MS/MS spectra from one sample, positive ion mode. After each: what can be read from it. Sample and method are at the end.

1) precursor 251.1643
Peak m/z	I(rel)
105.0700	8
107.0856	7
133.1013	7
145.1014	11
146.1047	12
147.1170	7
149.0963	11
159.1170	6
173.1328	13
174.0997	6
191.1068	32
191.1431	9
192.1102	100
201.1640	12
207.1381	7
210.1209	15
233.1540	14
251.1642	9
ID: Likely formula C15H22O3 ([M+H]+, ion C15H23O3+). Much of the strong signal is not assigned to this ion. tR 541 s.

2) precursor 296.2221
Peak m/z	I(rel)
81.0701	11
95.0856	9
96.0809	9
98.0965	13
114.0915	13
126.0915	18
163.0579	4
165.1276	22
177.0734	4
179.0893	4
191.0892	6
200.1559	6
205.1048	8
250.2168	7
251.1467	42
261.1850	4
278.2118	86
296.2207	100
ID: Composition C17H30NO3+; not identified further. A better scan would help confirm this. tR 564 s.
Peak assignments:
296.2207 C17H30NO3+ (precursor)
278.2118 C17H28NO2+ (loss of H2O)
261.1850 C17H25O2+ (loss of H2O + NH3)
250.2168 C16H28NO+ (loss of CH2O2)
165.1276 C11H17O+
126.0915 C7H12NO+
114.0915 C6H12NO+
98.0965 C6H12N+
96.0809 C6H10N+
95.0856 C7H11+
81.0701 C6H9+

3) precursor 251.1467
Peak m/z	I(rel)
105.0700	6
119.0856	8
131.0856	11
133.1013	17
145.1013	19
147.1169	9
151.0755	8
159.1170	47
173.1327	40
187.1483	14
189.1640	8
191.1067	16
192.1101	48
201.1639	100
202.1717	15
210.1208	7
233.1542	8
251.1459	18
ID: Ion formula probably C15H23OS+. tR 546 s.
Peak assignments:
251.1459 C15H23OS+ (precursor)
202.1717 C15H22+•
201.1639 C15H21+ (loss of H2OS)
189.1640 C14H21+ (loss of CH2OS)
187.1483 C14H19+ (loss of CH4OS)
173.1327 C13H17+ (loss of C2H6OS)
159.1170 C12H15+ (loss of C3H8OS)
147.1169 C11H15+
145.1013 C11H13+
133.1013 C10H13+
131.0856 C10H11+
119.0856 C9H11+
105.0700 C8H9+

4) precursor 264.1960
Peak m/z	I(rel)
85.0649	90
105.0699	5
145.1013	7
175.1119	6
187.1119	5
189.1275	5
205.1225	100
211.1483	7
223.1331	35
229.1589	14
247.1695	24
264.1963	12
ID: Likely formula C16H22O2 ([M+NH4]+, ion C16H26NO2+). tR 548 s.
Peak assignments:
264.1963 C16H26NO2+ (precursor)
247.1695 C16H23O2+ (loss of NH3)
229.1589 C16H21O+ (loss of H2O + NH3)
211.1483 C16H19+ (loss of 2 H2O + NH3)
205.1225 C13H17O2+ (loss of C3H9N)
189.1275 C13H17O+ (loss of C3H9NO)
187.1119 C13H15O+ (loss of C3H11NO)
175.1119 C12H15O+ (loss of C4H11NO)
145.1013 C11H13+
105.0699 C8H9+
85.0649 C5H9O+
Chance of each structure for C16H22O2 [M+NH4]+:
CC(=O)CCCc1ccc(CCCC(C)=O)cc1 (in silico): 0.12
other: 0.88

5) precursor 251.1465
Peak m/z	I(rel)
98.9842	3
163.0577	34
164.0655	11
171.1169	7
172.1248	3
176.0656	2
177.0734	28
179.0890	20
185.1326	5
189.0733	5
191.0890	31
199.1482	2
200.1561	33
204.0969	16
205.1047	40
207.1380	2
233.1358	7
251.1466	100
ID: Ion formula probably C15H23OS+. tR 570 s.
Peak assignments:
251.1466 C15H23OS+ (precursor)
233.1358 C15H21S+ (loss of H2O)
205.1047 C13H17S+ (loss of C2H6O)
204.0969 C13H16S+•
200.1561 C15H20+•
199.1482 C15H19+ (loss of H4OS)
191.0890 C12H15S+ (loss of C3H8O)
189.0733 C12H13S+ (loss of C3H10O)
185.1326 C14H17+ (loss of CH6OS)
179.0890 C11H15S+ (loss of C4H8O)
177.0734 C11H13S+ (loss of C4H10O)
171.1169 C13H15+ (loss of C2H8OS)
164.0655 C10H12S+•
163.0577 C10H11S+ (loss of C5H12O)

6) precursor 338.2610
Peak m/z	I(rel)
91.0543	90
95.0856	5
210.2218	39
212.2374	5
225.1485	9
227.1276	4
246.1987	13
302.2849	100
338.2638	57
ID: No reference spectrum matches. Tentative formulas, best first: C21H37ClN+ (66% of fragment height). Mass differences fit HCl to 302.2849. Small ions: 95.0856 C7H11+, 91.0543 C7H7+. Commonly read as 91.0543 (benzyl or tropylium), though other structures fit. tR 579 s.

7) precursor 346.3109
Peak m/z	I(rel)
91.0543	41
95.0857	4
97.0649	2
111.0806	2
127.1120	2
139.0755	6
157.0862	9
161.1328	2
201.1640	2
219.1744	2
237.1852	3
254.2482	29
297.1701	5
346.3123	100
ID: [M]+ of C23H40NO; a weak lead is CC(=O)CCCCCCCCCCCC[N+](C)(C)Cc1ccccc1 or something close to it. tR 551 s.
Peak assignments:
346.3123 C23H40NO+ (precursor)
254.2482 C16H32NO+ (loss of C7H8)
219.1744 C15H23O+
201.1640 C15H21+
161.1328 C12H17+
127.1120 C8H15O+
111.0806 C7H11O+
97.0649 C6H9O+
95.0857 C7H11+
91.0543 C7H7+
Chance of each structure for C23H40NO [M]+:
CC(=O)CCCCCCCCCCCC[N+](C)(C)Cc1ccccc1: 0.65
other: 0.35

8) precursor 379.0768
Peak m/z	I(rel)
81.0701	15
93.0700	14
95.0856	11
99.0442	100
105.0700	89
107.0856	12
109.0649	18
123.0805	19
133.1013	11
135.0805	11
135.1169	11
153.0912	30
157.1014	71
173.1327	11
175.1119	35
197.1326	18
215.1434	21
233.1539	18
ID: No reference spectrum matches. Tentative formulas, best first: C19H20ClO4S+ (96% of fragment height). Small ions: 173.1327 C13H17+, 157.1014 C12H13+, 153.0912 C9H13O2+, 135.1169 C10H15+, 135.0805 C9H11O+, 133.1013 C10H13+, 123.0805 C8H11O+, 109.0649 C7H9O+, 107.0856 C8H11+, 105.0700 C8H9+, 99.0442 C5H7O2+, 95.0856 C7H11+, 93.0700 C7H9+, 81.0701 C6H9+. tR 575 s.

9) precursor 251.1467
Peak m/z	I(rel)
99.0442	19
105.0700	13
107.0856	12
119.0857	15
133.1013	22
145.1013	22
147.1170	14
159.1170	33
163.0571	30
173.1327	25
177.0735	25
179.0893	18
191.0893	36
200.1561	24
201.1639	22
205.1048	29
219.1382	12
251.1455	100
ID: Ion formula probably C15H23OS+. tR 581 s.
Peak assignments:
251.1455 C15H23OS+ (precursor)
205.1048 C13H17S+ (loss of C2H6O)
201.1639 C15H21+ (loss of H2OS)
200.1561 C15H20+•
191.0893 C12H15S+ (loss of C3H8O)
179.0893 C11H15S+ (loss of C4H8O)
177.0735 C11H13S+ (loss of C4H10O)
173.1327 C13H17+ (loss of C2H6OS)
163.0571 C10H11S+ (loss of C5H12O)
159.1170 C12H15+ (loss of C3H8OS)
147.1170 C11H15+
145.1013 C11H13+
133.1013 C10H13+
119.0857 C9H11+
107.0856 C8H11+
105.0700 C8H9+

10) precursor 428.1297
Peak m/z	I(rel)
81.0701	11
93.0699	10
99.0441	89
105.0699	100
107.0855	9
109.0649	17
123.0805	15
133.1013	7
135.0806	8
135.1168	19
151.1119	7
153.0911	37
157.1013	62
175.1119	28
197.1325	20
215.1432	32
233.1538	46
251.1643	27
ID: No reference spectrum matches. Tentative formulas, best first: C17H22N3O10+ (95% of fragment height). Small ions: 157.1013 C12H13+, 153.0911 C9H13O2+, 151.1119 C10H15O+, 135.1168 C10H15+, 135.0806 C9H11O+, 133.1013 C10H13+, 123.0805 C8H11O+, 109.0649 C7H9O+, 107.0855 C8H11+, 105.0699 C8H9+, 99.0441 C5H7O2+, 93.0699 C7H9+, 81.0701 C6H9+. tR 574 s.

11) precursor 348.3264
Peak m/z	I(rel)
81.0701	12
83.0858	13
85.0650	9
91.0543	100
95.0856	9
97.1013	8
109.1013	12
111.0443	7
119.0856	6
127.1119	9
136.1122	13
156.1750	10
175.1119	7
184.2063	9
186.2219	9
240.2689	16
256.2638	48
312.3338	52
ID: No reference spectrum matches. Formula: undetermined. Small ions: 156.1750 C10H22N+, 136.1122 C9H14N+, 127.1119 C8H15O+, 119.0856 C9H11+, 111.0443 C6H7O2+, 109.1013 C8H13+, 97.1013 C7H13+, 95.0856 C7H11+, 91.0543 C7H7+, 85.0650 C5H9O+, 83.0858 C6H11+, 81.0701 C6H9+. Commonly read as 91.0543 (benzyl or tropylium), though other structures fit. tR 557 s.

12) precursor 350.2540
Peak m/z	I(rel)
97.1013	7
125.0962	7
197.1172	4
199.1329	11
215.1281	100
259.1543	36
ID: Composition C17H36NO6+; not identified further. Much of the strong signal is not assigned to this ion. tR 572 s.

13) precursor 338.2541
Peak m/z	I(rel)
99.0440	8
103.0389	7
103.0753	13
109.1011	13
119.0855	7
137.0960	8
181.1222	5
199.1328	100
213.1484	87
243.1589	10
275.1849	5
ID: Likely formula C16H32O6 ([M+NH4]+, ion C16H36NO6+). Much of the strong signal is not assigned to this ion. tR 560 s.

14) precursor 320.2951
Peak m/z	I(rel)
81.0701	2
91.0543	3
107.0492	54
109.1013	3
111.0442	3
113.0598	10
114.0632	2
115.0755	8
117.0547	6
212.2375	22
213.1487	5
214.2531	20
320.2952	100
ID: Ion formula probably C21H38NO+. tR 573 s.
Peak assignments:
320.2952 C21H38NO+ (precursor)
214.2531 C14H32N+
212.2375 C14H30N+
109.1013 C8H13+
107.0492 C7H7O+
91.0543 C7H7+
81.0701 C6H9+

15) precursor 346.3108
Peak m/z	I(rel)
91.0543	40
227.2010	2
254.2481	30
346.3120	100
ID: [M]+ of C23H40NO; a weak lead is CC(=O)CCCCCCCCCCCC[N+](C)(C)Cc1ccccc1 or something close to it. tR 542 s.
Peak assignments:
346.3120 C23H40NO+ (precursor)
254.2481 C16H32NO+ (loss of C7H8)
91.0543 C7H7+
Chance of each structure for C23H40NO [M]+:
CC(=O)CCCCCCCCCCCC[N+](C)(C)Cc1ccccc1: 0.68
other: 0.32

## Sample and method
Source given for the study: environmental samples
Mass spectrometer: Q Exactive
Preparation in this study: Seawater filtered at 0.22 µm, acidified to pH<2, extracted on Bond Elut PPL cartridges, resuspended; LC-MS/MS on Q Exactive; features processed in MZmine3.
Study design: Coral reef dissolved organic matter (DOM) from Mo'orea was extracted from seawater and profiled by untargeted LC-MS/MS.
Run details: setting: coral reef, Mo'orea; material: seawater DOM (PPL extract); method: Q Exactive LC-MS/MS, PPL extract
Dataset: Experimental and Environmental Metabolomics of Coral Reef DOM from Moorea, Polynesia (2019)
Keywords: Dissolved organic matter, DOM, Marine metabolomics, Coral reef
